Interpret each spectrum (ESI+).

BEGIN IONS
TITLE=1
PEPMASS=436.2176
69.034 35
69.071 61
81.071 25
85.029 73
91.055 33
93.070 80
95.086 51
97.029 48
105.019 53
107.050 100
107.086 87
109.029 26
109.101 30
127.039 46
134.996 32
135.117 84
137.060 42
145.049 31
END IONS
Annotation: Ion formula probably C19H34NO10+. The call may need more than this one scan. Confidence 0.55. Collision energy 27.5.
Assigned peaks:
- 69.034 = C4H5O+
- 69.071 = C5H9+
- 81.071 = C6H9+
- 85.029 = C4H5O2+
- 91.055 = C7H7+
- 93.070 = C7H9+
- 95.086 = C7H11+
- 97.029 = C5H5O2+
- 105.019 = C3H5O4+
- 107.050 = C7H7O+
- 107.086 = C8H11+
- 109.029 = C6H5O2+
- 109.101 = C8H13+
- 127.039 = C6H7O3+
- 135.117 = C10H15+
- 137.060 = C8H9O2+
- 145.049 = C6H9O4+

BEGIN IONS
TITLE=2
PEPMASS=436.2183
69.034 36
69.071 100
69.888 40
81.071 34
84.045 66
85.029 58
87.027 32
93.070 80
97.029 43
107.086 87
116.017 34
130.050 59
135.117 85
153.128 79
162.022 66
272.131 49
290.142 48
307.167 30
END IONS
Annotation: Ion formula probably C19H34NO10+. Confidence 0.78. Collision energy 27.5.
Assigned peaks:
- 69.034 = C4H5O+
- 69.071 = C5H9+
- 81.071 = C6H9+
- 85.029 = C4H5O2+
- 93.070 = C7H9+
- 97.029 = C5H5O2+
- 107.086 = C8H11+
- 135.117 = C10H15+
- 153.128 = C10H17O+

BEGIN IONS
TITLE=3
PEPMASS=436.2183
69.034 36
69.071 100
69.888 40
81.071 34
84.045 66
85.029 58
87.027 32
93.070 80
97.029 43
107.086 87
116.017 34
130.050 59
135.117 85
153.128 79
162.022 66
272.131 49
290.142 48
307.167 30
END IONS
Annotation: Ion formula probably C19H34NO10+. Confidence 0.78. Collision energy 27.5.
Assigned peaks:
- 69.034 = C4H5O+
- 69.071 = C5H9+
- 81.071 = C6H9+
- 85.029 = C4H5O2+
- 93.070 = C7H9+
- 97.029 = C5H5O2+
- 107.086 = C8H11+
- 135.117 = C10H15+
- 153.128 = C10H17O+

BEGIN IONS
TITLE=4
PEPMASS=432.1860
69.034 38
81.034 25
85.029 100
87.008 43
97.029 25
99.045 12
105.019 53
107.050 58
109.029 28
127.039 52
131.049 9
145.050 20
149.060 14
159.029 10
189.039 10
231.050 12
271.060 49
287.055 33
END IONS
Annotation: [M+NH4]+ of C19H26O10; a weak lead is Cc1cc(OC2OC(COC(=O)CC(=O)O)C(O)C(O)C2O)c(C(C)C)cc1O or something close to it. Confidence 0.52. Collision energy 27.5.
Assigned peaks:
- 69.034 = C4H5O+
- 81.034 = C5H5O+
- 85.029 = C4H5O2+
- 87.008 = C3H3O3+
- 97.029 = C5H5O2+
- 99.045 = C5H7O2+
- 105.019 = C3H5O4+
- 107.050 = C7H7O+
- 109.029 = C6H5O2+
- 127.039 = C6H7O3+
- 131.049 = C9H7O+
- 145.050 = C6H9O4+
- 149.060 = C9H9O2+
- 159.029 = C6H7O5+
- 189.039 = C7H9O6+
- 231.050 = C9H11O7+
Candidates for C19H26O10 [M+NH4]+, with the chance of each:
- Cc1cc(OC2OC(COC(=O)CC(=O)O)C(O)C(O)C2O)c(C(C)C)cc1O 10%
- CC(CCc1ccc(O)cc1)OC1OC(COC(=O)CC(=O)O)C(O)C(O)C1O (in silico) 3%
- something else 87%

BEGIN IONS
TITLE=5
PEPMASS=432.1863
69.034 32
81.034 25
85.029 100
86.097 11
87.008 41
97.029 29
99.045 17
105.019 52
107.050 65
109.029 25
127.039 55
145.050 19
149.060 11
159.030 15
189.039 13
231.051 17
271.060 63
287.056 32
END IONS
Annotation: [M+NH4]+ of C19H26O10; a weak lead is Cc1cc(OC2OC(COC(=O)CC(=O)O)C(O)C(O)C2O)c(C(C)C)cc1O or something close to it. Confidence 0.52. Collision energy 27.5.
Assigned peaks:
- 69.034 = C4H5O+
- 81.034 = C5H5O+
- 85.029 = C4H5O2+
- 87.008 = C3H3O3+
- 97.029 = C5H5O2+
- 99.045 = C5H7O2+
- 105.019 = C3H5O4+
- 107.050 = C7H7O+
- 109.029 = C6H5O2+
- 127.039 = C6H7O3+
- 145.050 = C6H9O4+
- 149.060 = C9H9O2+
- 159.030 = C6H7O5+
- 189.039 = C7H9O6+
- 231.051 = C9H11O7+
Candidates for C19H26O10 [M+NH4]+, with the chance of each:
- Cc1cc(OC2OC(COC(=O)CC(=O)O)C(O)C(O)C2O)c(C(C)C)cc1O 10%
- CC(CCc1ccc(O)cc1)OC1OC(COC(=O)CC(=O)O)C(O)C(O)C1O (in silico) 3%
- something else 87%

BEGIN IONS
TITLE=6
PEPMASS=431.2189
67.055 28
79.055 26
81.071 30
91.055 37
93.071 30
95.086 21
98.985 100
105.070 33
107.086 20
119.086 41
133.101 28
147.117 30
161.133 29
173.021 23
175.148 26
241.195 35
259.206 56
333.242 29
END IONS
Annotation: Likely the lipid LPA 18:4 (C21H35O7P, [M+H]+). Confidence 0.80. Collision energy 27.5.
Assigned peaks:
- 67.055 = C5H7+
- 79.055 = C6H7+
- 81.071 = C6H9+
- 91.055 = C7H7+
- 93.071 = C7H9+
- 95.086 = C7H11+
- 98.985 = H4O4P+
- 105.070 = C8H9+
- 107.086 = C8H11+
- 119.086 = C9H11+
- 133.101 = C10H13+
- 147.117 = C11H15+
- 161.133 = C12H17+
- 173.021 = C3H10O6P+
- 175.148 = C13H19+
- 241.195 = C18H25+
- 259.206 = C18H27O+
- 333.242 = C21H33O3+

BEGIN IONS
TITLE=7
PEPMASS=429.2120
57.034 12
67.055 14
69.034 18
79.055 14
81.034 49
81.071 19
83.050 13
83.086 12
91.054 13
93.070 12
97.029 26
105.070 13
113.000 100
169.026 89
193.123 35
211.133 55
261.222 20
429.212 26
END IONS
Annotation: Ion formula C21H33O9+; adduct and structure open. Confidence 0.99. Collision energy 27.5.
Assigned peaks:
- 57.034 = C3H5O+
- 67.055 = C5H7+
- 69.034 = C4H5O+
- 79.055 = C6H7+
- 81.034 = C5H5O+
- 81.071 = C6H9+
- 83.050 = C5H7O+
- 83.086 = C6H11+
- 91.054 = C7H7+
- 93.070 = C7H9+
- 97.029 = C5H5O2+
- 105.070 = C8H9+
- 193.123 = C12H17O2+
- 211.133 = C12H19O3+
- 261.222 = C18H29O+
- 429.212 = precursor

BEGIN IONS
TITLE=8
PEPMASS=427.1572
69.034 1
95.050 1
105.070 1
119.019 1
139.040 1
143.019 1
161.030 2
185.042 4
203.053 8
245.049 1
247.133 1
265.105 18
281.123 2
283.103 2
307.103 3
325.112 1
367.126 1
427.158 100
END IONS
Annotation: Ion C18H28NaO10+, likely [M+Na]+ of C18H28O10; structure open. Confidence 0.79. Collision energy 27.5.
Assigned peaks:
- 69.034 = C4H5O+
- 95.050 = C6H7O+
- 105.070 = C8H9+
- 139.040 = C7H7O3+
- 143.019 = C2H7O7+
- 185.042 = C6H10NaO5+
- 203.053 = C6H12NaO6+
- 247.133 = C15H19O3+
- 265.105 = C12H18NaO5+
- 281.123 = C11H21O8+
- 283.103 = C10H19O9+
- 307.103 = C12H19O9+
- 325.112 = C12H21O10+
- 427.158 = precursor

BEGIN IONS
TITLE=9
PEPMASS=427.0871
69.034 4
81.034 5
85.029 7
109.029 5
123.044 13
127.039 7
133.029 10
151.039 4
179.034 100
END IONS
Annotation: [M+H]+ of C18H18O12; a weak lead is O=C(O)CC(=O)OCC1OC(Oc2cc3ccc(=O)oc3cc2O)C(O)C(O)C1O or something close to it. Confidence 0.53. Collision energy 27.5.
Assigned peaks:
- 81.034 = C5H5O+
- 85.029 = C4H5O2+
- 109.029 = C6H5O2+
- 123.044 = C7H7O2+
- 127.039 = C6H7O3+
- 133.029 = C8H5O2+
- 151.039 = C8H7O3+
- 179.034 = C9H7O4+
Candidates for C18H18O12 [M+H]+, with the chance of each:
- O=C(O)CC(=O)OCC1OC(Oc2cc3ccc(=O)oc3cc2O)C(O)C(O)C1O 16%
- O=C(O)CC(=O)OCC1OC(Oc2c(O)ccc3ccc(=O)oc23)C(O)C(O)C1O (in silico) 6%
- O=C(O)CC(=O)OCC1OC(Oc2ccc3ccc(=O)oc3c2O)C(O)C(O)C1O (in silico) 6%
- something else 72%

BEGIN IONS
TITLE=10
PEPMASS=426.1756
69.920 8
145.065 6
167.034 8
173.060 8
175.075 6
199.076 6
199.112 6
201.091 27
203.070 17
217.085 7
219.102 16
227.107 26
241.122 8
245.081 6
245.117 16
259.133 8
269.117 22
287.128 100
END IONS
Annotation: Ion formula probably C20H28NO9+. Confidence 0.83. Collision energy 27.5.
Assigned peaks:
- 145.065 = C10H9O+
- 167.034 = C8H7O4+
- 173.060 = C11H9O2+
- 175.075 = C11H11O2+
- 199.076 = C13H11O2+
- 199.112 = C14H15O+
- 201.091 = C13H13O2+
- 203.070 = C12H11O3+
- 217.085 = C13H13O3+
- 219.102 = C13H15O3+
- 227.107 = C15H15O2+
- 241.122 = C16H17O2+
- 245.081 = C14H13O4+
- 245.117 = C15H17O3+
- 259.133 = C16H19O3+
- 269.117 = C17H17O3+
- 287.128 = C17H19O4+

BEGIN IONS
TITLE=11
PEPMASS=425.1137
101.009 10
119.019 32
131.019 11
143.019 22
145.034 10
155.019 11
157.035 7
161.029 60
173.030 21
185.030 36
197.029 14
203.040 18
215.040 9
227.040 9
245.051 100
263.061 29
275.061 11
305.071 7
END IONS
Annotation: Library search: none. Formula: undetermined. Losses from the precursor: C6H10O5 to 263.061, C6H12O6 to 245.051, C12H20O10 to 101.009. Collision energy 27.5.

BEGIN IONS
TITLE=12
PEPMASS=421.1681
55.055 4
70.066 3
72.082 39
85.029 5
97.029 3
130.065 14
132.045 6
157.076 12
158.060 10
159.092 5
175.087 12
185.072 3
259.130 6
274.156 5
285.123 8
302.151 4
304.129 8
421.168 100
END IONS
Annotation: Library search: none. Formula: undetermined. Small ions: 159.092 C10H11N2+, 157.076 C10H9N2+, 130.065 C9H8N+, 97.029 C5H5O2+. Possible markers: 130.065 (indole methylene). Collision energy 27.5.

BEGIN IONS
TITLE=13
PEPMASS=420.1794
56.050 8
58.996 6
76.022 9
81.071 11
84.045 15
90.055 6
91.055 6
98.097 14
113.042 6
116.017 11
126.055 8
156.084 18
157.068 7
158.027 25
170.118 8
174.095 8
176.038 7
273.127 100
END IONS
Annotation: Ion C17H30N3O7S+, likely [M+H]+ of C17H29N3O7S; structure open. Confidence 0.74. Collision energy 27.5.
Assigned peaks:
- 56.050 = C3H6N+
- 58.996 = C2H3S+
- 76.022 = C2H6NS+
- 81.071 = C6H9+
- 84.045 = C4H6NO+
- 90.055 = C3H8NO2+
- 91.055 = C7H7+
- 98.097 = C6H12N+
- 113.042 = C6H9S+
- 116.017 = C4H6NOS+
- 126.055 = C6H8NO2+
- 156.084 = C8H14NS+
- 157.068 = C8H13OS+
- 158.027 = C6H8NO2S+
- 170.118 = C9H16NO2+
- 174.095 = C8H16NOS+
- 176.038 = C6H10NO3S+
- 273.127 = C12H21N2O3S+

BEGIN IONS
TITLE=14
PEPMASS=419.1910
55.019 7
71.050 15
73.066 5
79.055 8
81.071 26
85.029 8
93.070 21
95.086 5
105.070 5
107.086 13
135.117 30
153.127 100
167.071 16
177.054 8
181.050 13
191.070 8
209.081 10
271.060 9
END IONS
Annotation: Ion C19H31O10+, likely [M+H]+ of C19H30O10; structure open. Confidence 0.77. Collision energy 27.5.
Assigned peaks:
- 55.019 = C3H3O+
- 71.050 = C4H7O+
- 73.066 = C4H9O+
- 79.055 = C6H7+
- 81.071 = C6H9+
- 85.029 = C4H5O2+
- 93.070 = C7H9+
- 95.086 = C7H11+
- 105.070 = C8H9+
- 107.086 = C8H11+
- 135.117 = C10H15+
- 153.127 = C10H17O+
- 167.071 = C9H11O3+
- 177.054 = C10H9O3+
- 181.050 = C9H9O4+
- 191.070 = C11H11O3+
- 209.081 = C11H13O4+

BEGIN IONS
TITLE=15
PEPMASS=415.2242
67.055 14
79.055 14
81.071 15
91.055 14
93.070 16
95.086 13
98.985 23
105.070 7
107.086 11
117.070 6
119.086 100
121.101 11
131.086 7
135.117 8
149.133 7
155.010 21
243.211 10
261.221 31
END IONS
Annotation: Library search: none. Ranked ion formulas (unconfirmed): C21H36O6P+, score 0.58; C26H32NaO3+, score 0.10. The first would be C21H35O6P as [M+H]+. Under C21H36O6P+: assigned ions: 261.221 C18H29O+, 243.211 C18H27+, 155.010 C3H8O5P+, 149.133 C11H17+, 135.117 C10H15+, 131.086 C10H11+, 121.101 C9H13+, 119.086 C9H11+, 117.070 C9H9+, 107.086 C8H11+, 105.070 C8H9+, 98.985 H4O4P+, 95.086 C7H11+, 93.070 C7H9+, 91.055 C7H7+, 81.071 C6H9+, 79.055 C6H7+, 67.055 C5H7+. Collision energy 27.5.

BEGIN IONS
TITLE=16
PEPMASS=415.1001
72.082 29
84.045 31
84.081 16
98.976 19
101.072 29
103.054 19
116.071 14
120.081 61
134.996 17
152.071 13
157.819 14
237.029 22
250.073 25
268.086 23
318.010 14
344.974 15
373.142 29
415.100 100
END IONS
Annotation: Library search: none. Formula: undetermined. Small ions: 152.071 C8H10NO2+, 120.081 C8H10N+, 116.071 C5H10NO2+, 103.054 C8H7+, 84.081 C5H10N+. Possible markers: 120.081 (phenylalanine immonium), 84.081 (lysine or pipecolate immonium). Collision energy 27.5.

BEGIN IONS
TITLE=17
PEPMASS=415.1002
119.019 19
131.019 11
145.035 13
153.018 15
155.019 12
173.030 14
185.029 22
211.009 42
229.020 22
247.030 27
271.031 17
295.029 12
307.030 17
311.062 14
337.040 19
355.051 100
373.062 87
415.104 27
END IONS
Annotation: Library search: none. Formula: undetermined. Collision energy 27.5.

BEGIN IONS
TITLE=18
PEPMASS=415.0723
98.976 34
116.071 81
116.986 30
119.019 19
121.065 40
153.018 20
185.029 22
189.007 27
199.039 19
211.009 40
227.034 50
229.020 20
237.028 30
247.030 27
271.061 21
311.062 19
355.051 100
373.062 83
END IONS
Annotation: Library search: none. Formula: undetermined. Losses from the precursor: C2H2O to 373.062, C2H4O2 to 355.051. Small ions: 121.065 C8H9O+, 116.071 C5H10NO2+. Collision energy 27.5.

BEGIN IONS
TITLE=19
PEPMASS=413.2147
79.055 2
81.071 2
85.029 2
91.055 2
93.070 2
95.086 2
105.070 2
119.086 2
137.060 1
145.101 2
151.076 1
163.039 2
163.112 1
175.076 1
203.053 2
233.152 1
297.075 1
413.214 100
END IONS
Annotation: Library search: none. Formula: undetermined. Losses from the precursor: C6H12O6 to 233.152. Small ions: 163.112 C11H15O+, 151.076 C9H11O2+, 145.101 C11H13+, 119.086 C9H11+, 105.070 C8H9+, 95.086 C7H11+, 93.070 C7H9+. Collision energy 27.5.

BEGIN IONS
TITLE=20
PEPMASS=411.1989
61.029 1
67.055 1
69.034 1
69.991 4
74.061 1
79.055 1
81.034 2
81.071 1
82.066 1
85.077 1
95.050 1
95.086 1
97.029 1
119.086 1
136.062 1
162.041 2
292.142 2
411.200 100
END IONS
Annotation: Ion formula probably C19H32NaO8+. Collision energy 27.5.

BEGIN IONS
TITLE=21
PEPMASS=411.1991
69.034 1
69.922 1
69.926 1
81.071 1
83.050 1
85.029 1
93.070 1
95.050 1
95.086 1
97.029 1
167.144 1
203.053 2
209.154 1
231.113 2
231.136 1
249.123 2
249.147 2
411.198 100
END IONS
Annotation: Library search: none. Formula: undetermined. Losses from the precursor: C6H10O5 to 249.147, C6H12O6 to 231.136. Small ions: 95.086 C7H11+, 95.050 C6H7O+, 93.070 C7H9+, 85.029 C4H5O2+. Collision energy 27.5.

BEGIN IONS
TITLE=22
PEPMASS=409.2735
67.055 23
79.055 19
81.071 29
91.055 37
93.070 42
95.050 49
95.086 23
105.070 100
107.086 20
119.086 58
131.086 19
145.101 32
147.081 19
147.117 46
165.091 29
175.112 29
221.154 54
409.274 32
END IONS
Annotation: Ion C27H37O3+, likely [M+H]+ of C27H36O3; structure open. Confidence 0.80. Collision energy 27.5.
Assigned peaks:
- 67.055 = C5H7+
- 79.055 = C6H7+
- 81.071 = C6H9+
- 91.055 = C7H7+
- 93.070 = C7H9+
- 95.050 = C6H7O+
- 95.086 = C7H11+
- 105.070 = C8H9+
- 107.086 = C8H11+
- 119.086 = C9H11+
- 131.086 = C10H11+
- 145.101 = C11H13+
- 147.081 = C10H11O+
- 147.117 = C11H15+
- 165.091 = C10H13O2+
- 175.112 = C12H15O+
- 221.154 = C14H21O2+
- 409.274 = precursor
Candidates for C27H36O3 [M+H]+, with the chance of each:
- Apo-10'-violaxanthal, CC(C=CC=O)=CC=CC=C(C)C=CC=C(C)C=CC12OC1(C)CC(O)CC2(C)C 23%
- CC(C=CC=O)=CC=CC=C(C)C=CC=C(C)C1C=C2C(C)(C)CC(O)CC2(C)O1 (in silico) 5%
- CC(=O)CCCC(C)(C)C(=O)C=CC(C)=CC=CC(C)=CC=CC=C(C)C=CC=O 3%
- something else 69%

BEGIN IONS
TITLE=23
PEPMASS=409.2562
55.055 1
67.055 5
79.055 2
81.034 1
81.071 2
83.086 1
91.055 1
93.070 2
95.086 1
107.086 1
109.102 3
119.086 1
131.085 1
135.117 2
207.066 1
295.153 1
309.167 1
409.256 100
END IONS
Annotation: Ion C21H38NaO6+, likely [M+Na]+ of C21H38O6; structure open. Confidence 0.86. Collision energy 27.5.
Assigned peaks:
- 55.055 = C4H7+
- 67.055 = C5H7+
- 79.055 = C6H7+
- 81.034 = C5H5O+
- 81.071 = C6H9+
- 83.086 = C6H11+
- 91.055 = C7H7+
- 93.070 = C7H9+
- 95.086 = C7H11+
- 107.086 = C8H11+
- 109.102 = C8H13+
- 119.086 = C9H11+
- 131.085 = C10H11+
- 135.117 = C10H15+
- 309.167 = C15H26NaO5+
- 409.256 = precursor

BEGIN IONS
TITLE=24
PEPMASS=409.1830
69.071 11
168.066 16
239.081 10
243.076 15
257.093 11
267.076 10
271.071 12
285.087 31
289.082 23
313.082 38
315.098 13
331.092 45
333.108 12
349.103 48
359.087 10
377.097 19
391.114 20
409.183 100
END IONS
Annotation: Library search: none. Formula: undetermined. Small ions: 168.066 C8H10NO3+. Collision energy 27.5.

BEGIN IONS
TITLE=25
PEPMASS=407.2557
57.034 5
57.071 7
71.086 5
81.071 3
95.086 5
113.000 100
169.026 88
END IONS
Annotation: Ion C20H40O6P+, likely [M+H]+ of C20H39O6P; structure open. Confidence 0.81. Collision energy 27.5.
Assigned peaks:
- 57.034 = C3H5O+
- 57.071 = C4H9+
- 71.086 = C5H11+
- 95.086 = C7H11+
- 113.000 = CH6O4P+
- 169.026 = C4H10O5P+
Candidates, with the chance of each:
- CCCCCCCCCCCCCCCC(=O)OCC1COP(=O)(OC)O1 as [M+H]+ (in silico) 16%
- CCCCCCCCCCCCCCCC(=O)OCC(O)COP(=O)(O)OC as [M+H-H2O]+ 9%
- something else 75%

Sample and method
Species named by the depositors: Indigofera bungeana
Instrument: Q Exactive
Study: Reference metabolome of Indigofera bungeana, several tissues, redundant spectra removed
